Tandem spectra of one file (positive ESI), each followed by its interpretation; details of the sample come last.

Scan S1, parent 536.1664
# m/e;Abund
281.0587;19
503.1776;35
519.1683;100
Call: Reads as siloxane background ion. This scan alone may not settle the call. RT 14.3 min.

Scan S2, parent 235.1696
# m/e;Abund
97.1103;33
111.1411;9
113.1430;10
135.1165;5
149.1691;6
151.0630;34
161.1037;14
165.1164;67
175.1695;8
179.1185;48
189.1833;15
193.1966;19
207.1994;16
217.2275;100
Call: The ion is C15H23O2+. This scan alone may not settle the call. Some main peaks are unassigned, so the spectrum may be mixed. RT 14.0 min.

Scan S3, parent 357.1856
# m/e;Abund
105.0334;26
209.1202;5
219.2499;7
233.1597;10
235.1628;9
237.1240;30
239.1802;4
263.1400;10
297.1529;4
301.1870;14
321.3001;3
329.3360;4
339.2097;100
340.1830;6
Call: Tentative composition C25H25O2+. This scan alone may not settle the call. Some main peaks are unassigned, so the spectrum may be mixed. RT 15.1 min.

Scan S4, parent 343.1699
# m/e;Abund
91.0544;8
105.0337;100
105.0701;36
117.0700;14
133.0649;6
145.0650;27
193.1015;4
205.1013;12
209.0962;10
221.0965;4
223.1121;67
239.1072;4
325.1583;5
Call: C24H23O2+; most likely C24H22O2 as [M+H]+. No structure assigned. RT 14.9 min.
Chance of each structure for C24H22O2 [M+H]+: 1,3,6-triphenylhexane-1,6-dione, O=C(CCC(CC(=O)c1ccccc1)c1ccccc1)c1ccccc1 (0.09); O=C(CC(C(=O)CCc1ccccc1)c1ccccc1)c1ccccc1 (in silico) (0.05); not listed (0.86)
Peaks: m/z 325.1583 C24H21O+; m/z 223.1121 C16H15O+; m/z 209.0962 C15H13O+; m/z 205.1013 C16H13+; m/z 145.0650 C10H9O+; m/z 133.0649 C9H9O+; m/z 117.0700 C9H9+; m/z 105.0701 C8H9+; m/z 105.0337 C7H5O+; m/z 91.0544 C7H7+

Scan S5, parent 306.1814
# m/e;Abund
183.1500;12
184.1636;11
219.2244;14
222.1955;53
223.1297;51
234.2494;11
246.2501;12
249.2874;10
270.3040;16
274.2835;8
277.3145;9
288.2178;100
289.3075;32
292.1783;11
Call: Tentative composition C16H24N3O3+. This scan alone may not settle the call. RT 14.1 min.

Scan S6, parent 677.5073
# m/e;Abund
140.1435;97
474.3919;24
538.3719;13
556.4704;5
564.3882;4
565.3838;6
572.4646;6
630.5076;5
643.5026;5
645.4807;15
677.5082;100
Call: Ranked ion formulas (unconfirmed): C37H70N2NaO7+ (score 0.21, explains 100%). Precursor loses CH4O to 645.4807. Fragments with one fitting formula: 140.1435 C9H18N+. RT 14.1 min.

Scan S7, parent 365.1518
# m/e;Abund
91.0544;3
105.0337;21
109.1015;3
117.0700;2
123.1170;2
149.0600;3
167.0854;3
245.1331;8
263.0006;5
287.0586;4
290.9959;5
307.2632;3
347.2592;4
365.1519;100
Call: Fragments with one fitting formula: 123.1170 C9H15+, 117.0700 C9H9+, 109.1015 C8H13+, 91.0544 C7H7+. RT 13.9 min.

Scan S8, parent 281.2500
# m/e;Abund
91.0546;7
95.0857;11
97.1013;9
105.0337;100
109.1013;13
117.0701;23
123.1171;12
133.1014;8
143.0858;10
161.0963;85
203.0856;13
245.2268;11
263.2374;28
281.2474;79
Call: Tentative composition C18H33O2+. RT 15.1 min.

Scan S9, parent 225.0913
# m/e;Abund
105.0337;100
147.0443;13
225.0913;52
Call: [M+H]+ of C15H12O2; a weak lead is Dibenzoylmethane, O=C(CC(=O)c1ccccc1)c1ccccc1 or something close to it. RT 14.7 min.
Chance of each structure for C15H12O2 [M+H]+: Dibenzoylmethane, O=C(CC(=O)c1ccccc1)c1ccccc1 (0.43); not listed (0.57)
Peaks: m/z 225.0913 C15H13O2+ (precursor); m/z 147.0443 C9H7O2+; m/z 105.0337 C7H5O+

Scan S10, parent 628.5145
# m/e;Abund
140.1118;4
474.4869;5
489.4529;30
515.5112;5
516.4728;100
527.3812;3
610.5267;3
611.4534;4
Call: Ranked ion formulas (unconfirmed): C36H70NO7+ (score 0.64, explains 62%). RT 14.6 min.

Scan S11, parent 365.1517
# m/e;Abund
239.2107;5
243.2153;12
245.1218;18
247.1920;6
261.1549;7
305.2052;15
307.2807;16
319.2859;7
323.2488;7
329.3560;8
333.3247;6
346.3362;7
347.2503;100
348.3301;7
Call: Tentative composition C24H22NaO2+. This ion alone may not settle the call. Some main peaks are unassigned, so the spectrum may be mixed. RT 15.0 min.

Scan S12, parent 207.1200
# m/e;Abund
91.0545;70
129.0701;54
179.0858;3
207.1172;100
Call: Ranked ion formulas (unconfirmed): C13H19S+ (score 0.75, explains 77%). Under C13H19S+: fragment formulas: 129.0701 C10H9+, 91.0545 C7H7+. RT 15.0 min.

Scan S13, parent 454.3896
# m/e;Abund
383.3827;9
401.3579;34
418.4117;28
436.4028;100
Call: Tentative composition C27H52NO4+. This scan alone may not settle the call. Some main peaks are unassigned, so the spectrum may be mixed. RT 14.3 min.

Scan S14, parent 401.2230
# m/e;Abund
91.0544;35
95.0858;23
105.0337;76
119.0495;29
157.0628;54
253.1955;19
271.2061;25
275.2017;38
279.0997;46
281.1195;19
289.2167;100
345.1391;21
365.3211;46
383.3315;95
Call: Fragments with one fitting formula: 95.0858 C7H11+, 91.0544 C7H7+. RT 13.9 min.

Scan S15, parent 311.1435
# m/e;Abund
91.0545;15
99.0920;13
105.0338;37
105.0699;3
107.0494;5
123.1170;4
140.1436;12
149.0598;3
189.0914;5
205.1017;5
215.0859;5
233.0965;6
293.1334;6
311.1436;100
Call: C23H19O+; most likely C23H18O as [M+H]+. No structure assigned. RT 14.2 min.
Peaks: m/z 311.1436 C23H19O+ (precursor); m/z 293.1334 C23H17+; m/z 233.0965 C17H13O+; m/z 215.0859 C17H11+; m/z 205.1017 C16H13+; m/z 107.0494 C7H7O+; m/z 105.0699 C8H9+; m/z 105.0338 C7H5O+; m/z 91.0545 C7H7+

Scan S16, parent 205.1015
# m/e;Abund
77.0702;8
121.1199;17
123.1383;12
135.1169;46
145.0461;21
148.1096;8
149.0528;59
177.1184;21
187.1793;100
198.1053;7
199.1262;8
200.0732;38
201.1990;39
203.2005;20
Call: Tentative composition C16H13+. This ion alone may not settle the call. Some main peaks are unassigned, so the spectrum may be mixed. RT 14.0 min.

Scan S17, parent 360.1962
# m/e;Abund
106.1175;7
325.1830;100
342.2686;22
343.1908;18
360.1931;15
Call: The ion is C24H26NO2+. This scan alone may not settle the call. RT 15.2 min.
Peaks: m/z 360.1931 C24H26NO2+ (precursor); m/z 325.1830 C24H23N+•

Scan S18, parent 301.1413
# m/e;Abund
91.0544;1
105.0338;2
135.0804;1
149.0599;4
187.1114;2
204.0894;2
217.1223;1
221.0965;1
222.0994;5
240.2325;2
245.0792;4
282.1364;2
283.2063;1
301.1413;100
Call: Probably not a sample metabolite as such: calcium adduct ion, CaC10H26N2O4Na+. RT 15.2 min.

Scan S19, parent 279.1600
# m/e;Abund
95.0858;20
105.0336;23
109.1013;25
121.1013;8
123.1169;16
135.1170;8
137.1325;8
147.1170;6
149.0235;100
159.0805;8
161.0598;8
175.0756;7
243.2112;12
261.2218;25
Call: C16H23O4+; most likely C16H22O4 as [M+H]+. No structure assigned. Class: Benzene and substituted derivatives. RT 14.7 min.
Chance of each structure for C16H22O4 [M+H]+: Dibutyl phthalate, CCCCOC(=O)c1ccccc1C(=O)OCCCC (0.10); not listed (0.90)
Peaks: m/z 175.0756 C11H11O2+; m/z 161.0598 C10H9O2+; m/z 159.0805 C11H11O+; m/z 149.0235 C8H5O3+; m/z 147.1170 C11H15+; m/z 137.1325 C10H17+; m/z 135.1170 C10H15+; m/z 123.1169 C9H15+; m/z 121.1013 C9H13+; m/z 109.1013 C8H13+; m/z 105.0336 C7H5O+; m/z 95.0858 C7H11+

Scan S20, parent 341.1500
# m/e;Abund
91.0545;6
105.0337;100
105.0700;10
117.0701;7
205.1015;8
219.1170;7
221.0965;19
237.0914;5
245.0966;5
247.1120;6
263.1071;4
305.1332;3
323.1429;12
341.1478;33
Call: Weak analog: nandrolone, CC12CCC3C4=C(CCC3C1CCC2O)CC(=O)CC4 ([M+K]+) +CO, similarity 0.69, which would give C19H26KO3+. Fragments with one fitting formula: 117.0701 C9H9+, 105.0700 C8H9+, 91.0545 C7H7+. RT 14.7 min.

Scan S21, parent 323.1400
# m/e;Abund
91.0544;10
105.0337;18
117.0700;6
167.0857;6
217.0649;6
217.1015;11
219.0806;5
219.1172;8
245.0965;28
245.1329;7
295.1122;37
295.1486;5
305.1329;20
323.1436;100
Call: Tentative composition C24H19O+. RT 14.8 min.
Peaks: m/z 323.1436 C24H19O+ (precursor); m/z 305.1329 C24H17+; m/z 295.1486 C23H19+; m/z 295.1122 C22H15O+; m/z 245.0965 C18H13O+; m/z 219.1172 C17H15+; m/z 219.0806 C16H11O+; m/z 217.1015 C17H13+; m/z 217.0649 C16H9O+; m/z 167.0857 C13H11+; m/z 117.0700 C9H9+; m/z 105.0337 C7H5O+; m/z 91.0544 C7H7+

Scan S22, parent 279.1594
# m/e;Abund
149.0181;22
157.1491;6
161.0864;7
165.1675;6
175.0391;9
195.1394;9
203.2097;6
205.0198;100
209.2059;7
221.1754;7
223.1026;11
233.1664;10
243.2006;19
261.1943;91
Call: The ion is C16H23O4+. This scan alone may not settle the call. Some main peaks are unassigned, so the spectrum may be mixed. RT 13.7 min.

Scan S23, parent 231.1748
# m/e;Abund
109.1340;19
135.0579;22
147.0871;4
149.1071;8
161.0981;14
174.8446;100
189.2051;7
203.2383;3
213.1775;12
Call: The ion is C16H23O+. This scan alone may not settle the call. Some main peaks are unassigned, so the spectrum may be mixed. RT 14.9 min.

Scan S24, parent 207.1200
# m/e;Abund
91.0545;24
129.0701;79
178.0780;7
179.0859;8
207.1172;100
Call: Ranked ion formulas (unconfirmed): C13H19S+ (score 0.68, explains 62%). Under C13H19S+: main product ions: 129.0701 C10H9+, 91.0545 C7H7+. RT 13.9 min.

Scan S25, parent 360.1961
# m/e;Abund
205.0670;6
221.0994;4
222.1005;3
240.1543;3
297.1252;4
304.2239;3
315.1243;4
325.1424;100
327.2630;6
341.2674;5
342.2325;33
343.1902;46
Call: Tentative composition C24H26NO2+. This scan alone may not settle the call. Some main peaks are unassigned, so the spectrum may be mixed. RT 14.2 min.

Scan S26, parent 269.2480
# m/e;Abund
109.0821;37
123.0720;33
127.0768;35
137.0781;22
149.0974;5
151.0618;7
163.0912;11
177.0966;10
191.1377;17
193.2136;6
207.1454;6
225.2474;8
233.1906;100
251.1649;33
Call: The ion is C17H33O2+. This scan alone may not settle the call. Some main peaks are unassigned, so the spectrum may be mixed. RT 15.1 min.

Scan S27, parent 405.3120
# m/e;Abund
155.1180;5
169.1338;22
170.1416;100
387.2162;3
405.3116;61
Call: Ranked ion formulas (unconfirmed): C24H41N2O3+ (score 0.71, explains 93%). The first would be C24H40N2O3 as [M+H]+. Under C24H41N2O3+: fragment formulas: 169.1338 C9H17N2O+, 155.1180 C8H15N2O+. RT 15.2 min.

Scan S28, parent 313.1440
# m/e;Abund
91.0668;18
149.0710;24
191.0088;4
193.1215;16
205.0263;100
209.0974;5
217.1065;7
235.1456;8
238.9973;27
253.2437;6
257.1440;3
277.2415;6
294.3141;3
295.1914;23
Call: The ion is C19H21O4+. This scan alone may not settle the call. Some main peaks are unassigned, so the spectrum may be mixed. RT 14.4 min.

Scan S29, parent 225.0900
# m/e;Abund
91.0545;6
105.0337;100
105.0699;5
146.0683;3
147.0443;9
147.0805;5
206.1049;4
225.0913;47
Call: C15H13O2+; most likely C15H12O2 as [M+H]+. No structure assigned. RT 13.6 min.
Chance of each structure for C15H12O2 [M+H]+: Dibenzoylmethane, O=C(CC(=O)c1ccccc1)c1ccccc1 (0.37); phenyl-(3-phenyloxiran-2-yl)methanone, O=C(c1ccccc1)C1OC1c1ccccc1 (0.04); not listed (0.59)
Peaks: m/z 225.0913 C15H13O2+ (precursor); m/z 147.0443 C9H7O2+; m/z 105.0699 C8H9+; m/z 105.0337 C7H5O+; m/z 91.0545 C7H7+

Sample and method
Source: Homo sapiens
MS platform: LTQ Orbitrap Velos
Time: 36 h
Extract: MPLEx chloroform/methanol, lipid phase
Material: primary human airway epithelial cells
Treatment: mock infection
Method: lipidomics, positive mode, LC-MS/MS, LTQ Orbitrap Velos
Dataset: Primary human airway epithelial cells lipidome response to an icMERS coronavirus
